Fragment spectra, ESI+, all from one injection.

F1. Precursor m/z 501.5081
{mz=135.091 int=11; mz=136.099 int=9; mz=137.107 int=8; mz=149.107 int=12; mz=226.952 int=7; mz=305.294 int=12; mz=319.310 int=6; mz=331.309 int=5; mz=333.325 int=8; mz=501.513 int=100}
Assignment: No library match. Formula: undetermined. Low-mass fragments fit 149.107 C9H13N2+, 137.107 C8H13N2+, 135.091 C8H11N2+. Elutes at 26.5 min.

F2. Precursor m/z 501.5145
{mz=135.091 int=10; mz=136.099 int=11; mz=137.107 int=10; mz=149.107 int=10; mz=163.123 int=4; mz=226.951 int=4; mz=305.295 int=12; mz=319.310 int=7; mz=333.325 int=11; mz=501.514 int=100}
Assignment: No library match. Candidate ion formulas, none certain: C34H65N2+ (84% of fragment height). Low-mass fragments fit 163.123 C10H15N2+, 149.107 C9H13N2+, 137.107 C8H13N2+, 135.091 C8H11N2+. Elutes at 26.3 min.

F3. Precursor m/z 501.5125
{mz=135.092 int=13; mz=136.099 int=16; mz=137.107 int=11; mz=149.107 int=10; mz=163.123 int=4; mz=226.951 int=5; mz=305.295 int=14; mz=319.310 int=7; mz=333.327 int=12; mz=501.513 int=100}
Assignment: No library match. Candidate ion formulas, none certain: C34H65N2+ (85% of fragment height). Low-mass fragments fit 149.107 C9H13N2+, 137.107 C8H13N2+, 135.092 C8H11N2+. Elutes at 26.3 min.

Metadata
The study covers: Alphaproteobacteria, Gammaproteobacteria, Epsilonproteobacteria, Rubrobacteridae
MS platform: maXis
Run details: material: bacterial cells; extract: acetone extract of biomass; method: C18 reversed phase, positive ESI, maXis QToF
Title: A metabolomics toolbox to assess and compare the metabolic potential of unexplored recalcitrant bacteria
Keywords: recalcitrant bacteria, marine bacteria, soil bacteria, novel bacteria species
